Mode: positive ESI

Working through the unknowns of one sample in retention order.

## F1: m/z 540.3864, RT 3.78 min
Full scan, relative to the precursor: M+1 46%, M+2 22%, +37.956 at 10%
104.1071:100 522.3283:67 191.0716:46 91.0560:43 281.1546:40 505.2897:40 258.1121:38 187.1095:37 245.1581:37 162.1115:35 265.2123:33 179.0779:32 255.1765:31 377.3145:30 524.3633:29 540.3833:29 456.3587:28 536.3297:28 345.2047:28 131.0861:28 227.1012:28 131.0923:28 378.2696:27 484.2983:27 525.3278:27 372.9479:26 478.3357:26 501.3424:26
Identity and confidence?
Small ions: 131.0861 C10H11+, 104.1071 C5H14NO+.

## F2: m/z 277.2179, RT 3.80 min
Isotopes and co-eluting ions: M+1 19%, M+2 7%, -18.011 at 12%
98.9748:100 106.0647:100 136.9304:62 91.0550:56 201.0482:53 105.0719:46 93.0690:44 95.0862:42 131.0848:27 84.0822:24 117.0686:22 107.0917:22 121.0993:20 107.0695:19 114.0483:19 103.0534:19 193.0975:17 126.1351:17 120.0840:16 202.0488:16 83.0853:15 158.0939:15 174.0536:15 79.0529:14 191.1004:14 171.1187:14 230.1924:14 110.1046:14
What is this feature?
Small ions: 95.0862 C7H11+, 91.0550 C7H7+, 83.0853 C6H11+.

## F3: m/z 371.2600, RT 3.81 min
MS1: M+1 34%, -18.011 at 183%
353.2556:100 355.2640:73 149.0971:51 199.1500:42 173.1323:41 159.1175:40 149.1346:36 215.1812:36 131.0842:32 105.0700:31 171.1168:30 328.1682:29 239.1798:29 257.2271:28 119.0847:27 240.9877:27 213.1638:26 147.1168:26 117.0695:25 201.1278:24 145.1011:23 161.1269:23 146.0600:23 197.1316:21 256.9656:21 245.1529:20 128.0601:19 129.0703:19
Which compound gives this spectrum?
Tentative composition C24H35O3+.

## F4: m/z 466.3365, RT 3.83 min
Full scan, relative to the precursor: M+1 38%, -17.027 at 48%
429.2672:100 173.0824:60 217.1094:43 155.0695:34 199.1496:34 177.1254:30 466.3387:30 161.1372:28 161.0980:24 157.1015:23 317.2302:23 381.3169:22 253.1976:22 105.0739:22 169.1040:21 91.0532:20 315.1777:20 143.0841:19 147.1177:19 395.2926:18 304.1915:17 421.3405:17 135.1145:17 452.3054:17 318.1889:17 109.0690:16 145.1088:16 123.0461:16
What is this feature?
Small ions: 157.1015 C12H13+, 147.1177 C11H15+.

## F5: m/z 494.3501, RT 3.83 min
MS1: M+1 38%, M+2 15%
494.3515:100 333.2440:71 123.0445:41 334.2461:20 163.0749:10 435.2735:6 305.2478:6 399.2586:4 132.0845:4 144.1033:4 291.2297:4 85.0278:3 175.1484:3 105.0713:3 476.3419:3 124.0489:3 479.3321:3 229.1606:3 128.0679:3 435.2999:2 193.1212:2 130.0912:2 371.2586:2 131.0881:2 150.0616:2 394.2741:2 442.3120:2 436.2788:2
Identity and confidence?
Tentative composition C28H48NO6+.
Assigned peaks: 494.3515 C28H48NO6+ precursor; 476.3419 C28H46NO5+ loss of H2O; 435.2735 C25H39O6+ loss of C3H9N; 333.2440 C21H33O3+; 305.2478 C20H33O2+; 175.1484 C13H19+; 163.0749 C10H11O2+; 144.1033 C7H14NO2+; 123.0445 C7H7O2+; 105.0713 C8H9+; 85.0278 C4H5O2+

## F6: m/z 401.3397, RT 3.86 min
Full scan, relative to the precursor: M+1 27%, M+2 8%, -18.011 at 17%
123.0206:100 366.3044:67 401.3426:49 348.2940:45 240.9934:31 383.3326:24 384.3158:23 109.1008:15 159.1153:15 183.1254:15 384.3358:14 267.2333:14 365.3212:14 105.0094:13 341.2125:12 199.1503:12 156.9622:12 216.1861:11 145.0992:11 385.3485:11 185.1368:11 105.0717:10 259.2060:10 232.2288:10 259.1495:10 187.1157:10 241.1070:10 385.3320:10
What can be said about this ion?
Tentative composition C22H45N2O4+. This spectrum alone may not be enough to confirm it.

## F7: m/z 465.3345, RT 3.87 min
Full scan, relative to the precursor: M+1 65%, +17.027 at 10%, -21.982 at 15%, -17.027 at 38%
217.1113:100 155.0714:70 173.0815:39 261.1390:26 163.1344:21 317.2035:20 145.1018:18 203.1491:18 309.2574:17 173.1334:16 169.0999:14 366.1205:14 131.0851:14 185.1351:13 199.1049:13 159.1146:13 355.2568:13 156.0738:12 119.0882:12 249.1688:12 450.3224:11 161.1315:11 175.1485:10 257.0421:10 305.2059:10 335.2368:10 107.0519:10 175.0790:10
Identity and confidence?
Small ions: 173.1334 C13H17+, 163.1344 C8H19O3+, 155.0714 C8H11O3+, 145.1018 C11H13+.

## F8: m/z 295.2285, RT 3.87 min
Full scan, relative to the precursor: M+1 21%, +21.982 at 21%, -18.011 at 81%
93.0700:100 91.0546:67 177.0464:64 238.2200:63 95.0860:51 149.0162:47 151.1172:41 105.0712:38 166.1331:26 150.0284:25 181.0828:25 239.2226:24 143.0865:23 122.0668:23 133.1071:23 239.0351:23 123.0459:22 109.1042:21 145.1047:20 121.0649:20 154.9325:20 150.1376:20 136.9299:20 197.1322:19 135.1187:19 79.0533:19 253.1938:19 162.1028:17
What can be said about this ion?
The ion is C18H31O3+. Much of the strong signal is not assigned to this ion.

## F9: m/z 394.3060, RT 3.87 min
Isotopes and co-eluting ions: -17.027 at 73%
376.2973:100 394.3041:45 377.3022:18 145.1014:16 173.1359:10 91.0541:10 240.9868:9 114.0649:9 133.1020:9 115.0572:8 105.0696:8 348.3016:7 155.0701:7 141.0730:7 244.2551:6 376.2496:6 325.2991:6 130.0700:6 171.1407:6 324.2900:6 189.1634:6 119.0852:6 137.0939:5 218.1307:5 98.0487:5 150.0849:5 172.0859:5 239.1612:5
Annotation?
Small ions: 145.1014 C11H13+, 133.1020 C10H13+, 119.0852 C9H11+, 105.0696 C8H9+, 91.0541 C7H7+. Ranked ion formulas (unconfirmed): C20H41N3NaO3+, score 0.19.

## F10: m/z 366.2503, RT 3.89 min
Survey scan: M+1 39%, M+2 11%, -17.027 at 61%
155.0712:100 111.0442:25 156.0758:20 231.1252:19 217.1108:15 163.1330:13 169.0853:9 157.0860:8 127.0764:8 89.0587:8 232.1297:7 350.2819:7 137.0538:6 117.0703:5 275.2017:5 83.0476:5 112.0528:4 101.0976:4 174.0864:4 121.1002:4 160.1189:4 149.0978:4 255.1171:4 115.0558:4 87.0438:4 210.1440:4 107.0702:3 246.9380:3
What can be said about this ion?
Small ions: 163.1330 C8H19O3+, 155.0712 C8H11O3+, 127.0764 C7H11O2+, 117.0703 C9H9+. Ranked ion formulas (unconfirmed): C17H36NO7+, score 0.37.

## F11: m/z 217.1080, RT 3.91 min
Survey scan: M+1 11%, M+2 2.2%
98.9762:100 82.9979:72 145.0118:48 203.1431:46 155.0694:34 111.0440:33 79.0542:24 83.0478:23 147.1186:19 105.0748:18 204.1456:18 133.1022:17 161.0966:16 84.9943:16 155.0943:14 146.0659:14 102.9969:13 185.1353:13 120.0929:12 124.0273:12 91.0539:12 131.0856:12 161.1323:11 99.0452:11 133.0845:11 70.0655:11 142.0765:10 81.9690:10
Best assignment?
Small ions: 99.0452 C5H7O2+, 79.0542 C6H7+, 70.0655 C4H8N+.

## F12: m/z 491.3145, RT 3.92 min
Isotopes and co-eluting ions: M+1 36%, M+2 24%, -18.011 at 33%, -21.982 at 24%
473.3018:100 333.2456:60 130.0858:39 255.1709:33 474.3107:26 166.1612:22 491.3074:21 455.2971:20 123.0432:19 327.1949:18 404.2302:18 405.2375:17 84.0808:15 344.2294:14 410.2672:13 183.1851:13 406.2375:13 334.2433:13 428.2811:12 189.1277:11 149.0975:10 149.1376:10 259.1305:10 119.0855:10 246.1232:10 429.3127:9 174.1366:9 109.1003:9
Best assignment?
Tentative composition C27H43N2O6+.
Assigned peaks: 491.3074 C27H43N2O6+ precursor; 474.3107 C27H42N2O5+•; 473.3018 C27H41N2O5+ loss of H2O; 429.3127 C26H41N2O3+ loss of CH2O3; 428.2811 C26H38NO4+ loss of CH5NO2; 410.2672 C23H38O6+•; 406.2375 C26H32NO3+ loss of CH11NO3; 405.2375 C22H33N2O5+ loss of C5H10O; 404.2302 C22H32N2O5+•; 327.1949 C21H27O3+; 259.1305 C11H19N2O5+; 255.1709 C13H23N2O3+; 189.1277 C13H17O+; 183.1851 C11H23N2+; 149.0975 C10H13O+; 130.0858 C6H12NO2+; 119.0855 C9H11+; 84.0808 C5H10N+

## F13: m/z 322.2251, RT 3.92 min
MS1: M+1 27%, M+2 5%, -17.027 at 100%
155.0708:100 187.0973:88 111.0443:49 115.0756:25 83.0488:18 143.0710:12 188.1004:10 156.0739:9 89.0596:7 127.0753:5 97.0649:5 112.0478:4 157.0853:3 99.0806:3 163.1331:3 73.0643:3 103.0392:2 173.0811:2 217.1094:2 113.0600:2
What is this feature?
C15H32NO6+; most likely C15H28O6 as [M+NH4]+. No structure assigned. This ion alone may not settle the call.
Assigned peaks: 155.0708 C8H11O3+; 143.0710 C7H11O3+; 127.0753 C7H11O2+; 115.0756 C6H11O2+; 111.0443 C6H7O2+; 97.0649 C6H9O+; 89.0596 C4H9O2+; 83.0488 C5H7O+

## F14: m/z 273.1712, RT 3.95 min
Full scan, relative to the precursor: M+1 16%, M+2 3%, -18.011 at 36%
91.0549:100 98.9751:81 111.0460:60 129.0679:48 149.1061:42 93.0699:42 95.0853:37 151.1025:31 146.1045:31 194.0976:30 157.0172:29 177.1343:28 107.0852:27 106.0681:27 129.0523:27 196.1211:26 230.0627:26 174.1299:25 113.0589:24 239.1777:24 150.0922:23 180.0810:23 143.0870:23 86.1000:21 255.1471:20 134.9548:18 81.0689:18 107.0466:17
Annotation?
Small ions: 150.0922 C9H12NO+, 107.0852 C8H11+, 95.0853 C7H11+, 93.0699 C7H9+.

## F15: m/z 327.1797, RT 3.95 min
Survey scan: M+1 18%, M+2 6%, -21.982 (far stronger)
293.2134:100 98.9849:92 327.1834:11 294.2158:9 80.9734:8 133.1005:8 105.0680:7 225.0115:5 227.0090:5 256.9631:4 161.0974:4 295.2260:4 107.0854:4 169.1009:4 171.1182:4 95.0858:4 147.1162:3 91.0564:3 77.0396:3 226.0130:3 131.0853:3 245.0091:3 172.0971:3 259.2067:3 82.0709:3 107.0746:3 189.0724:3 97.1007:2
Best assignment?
The ion is C15H28NaO6+. This ion alone may not settle the call.

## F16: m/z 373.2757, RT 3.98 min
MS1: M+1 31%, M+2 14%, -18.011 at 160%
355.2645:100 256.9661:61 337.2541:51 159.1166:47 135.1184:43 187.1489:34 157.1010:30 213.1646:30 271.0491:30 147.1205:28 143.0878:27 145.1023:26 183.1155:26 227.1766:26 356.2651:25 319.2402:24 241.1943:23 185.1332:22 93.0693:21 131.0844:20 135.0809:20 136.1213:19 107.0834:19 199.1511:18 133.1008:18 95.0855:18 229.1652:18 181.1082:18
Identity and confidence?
C24H37O3+; most likely C24H40O5 as [M+H-2H2O]+. No structure assigned.

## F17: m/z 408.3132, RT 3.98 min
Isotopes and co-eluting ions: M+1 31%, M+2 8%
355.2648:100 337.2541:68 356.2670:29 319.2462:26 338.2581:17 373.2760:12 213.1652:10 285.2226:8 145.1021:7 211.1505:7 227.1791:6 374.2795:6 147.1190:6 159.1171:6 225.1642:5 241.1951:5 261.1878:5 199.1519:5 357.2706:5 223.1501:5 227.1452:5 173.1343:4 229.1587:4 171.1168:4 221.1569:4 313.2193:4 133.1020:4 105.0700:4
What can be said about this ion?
The ion is C24H42NO4+. Class: Steroids and steroid derivatives. This scan alone may not settle the call.
Assigned peaks: 373.2760 C24H37O3+ loss of H2O + NH3; 355.2648 C24H35O2+ loss of 2 H2O + NH3; 337.2541 C24H33O+ loss of H9NO3; 313.2193 C21H29O2+ loss of C3H13NO2; 223.1501 C17H19+; 213.1652 C16H21+; 171.1168 C13H15+; 159.1171 C12H15+; 145.1021 C11H13+; 133.1020 C10H13+; 105.0700 C8H9+

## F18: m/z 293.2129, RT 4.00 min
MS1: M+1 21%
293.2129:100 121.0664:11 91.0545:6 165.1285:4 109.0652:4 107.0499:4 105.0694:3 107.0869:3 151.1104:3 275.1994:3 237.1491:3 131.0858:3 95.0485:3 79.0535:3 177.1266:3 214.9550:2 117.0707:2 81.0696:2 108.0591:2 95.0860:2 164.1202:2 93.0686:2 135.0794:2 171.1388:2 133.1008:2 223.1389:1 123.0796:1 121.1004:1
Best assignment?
The ion is C18H29O3+.
Assigned peaks: 293.2129 C18H29O3+ precursor; 237.1491 C14H21O3+ loss of C4H8; 171.1388 C10H19O2+; 165.1285 C11H17O+; 164.1202 C11H16O+•; 133.1008 C10H13+; 131.0858 C10H11+; 117.0707 C9H9+; 109.0652 C7H9O+; 107.0869 C8H11+; 107.0499 C7H7O+; 105.0694 C8H9+; 95.0860 C7H11+; 95.0485 C6H7O+; 91.0545 C7H7+; 81.0696 C6H9+; 79.0535 C6H7+

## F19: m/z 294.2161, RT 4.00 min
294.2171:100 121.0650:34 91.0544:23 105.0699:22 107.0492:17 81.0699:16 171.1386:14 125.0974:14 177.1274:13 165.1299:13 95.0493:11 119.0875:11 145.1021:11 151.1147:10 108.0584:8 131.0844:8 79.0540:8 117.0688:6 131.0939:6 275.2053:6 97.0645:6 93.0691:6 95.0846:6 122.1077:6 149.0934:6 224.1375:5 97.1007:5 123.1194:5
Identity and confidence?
Tentative composition C18H29O3+. What was isolated is the M+1 isotope of that ion.
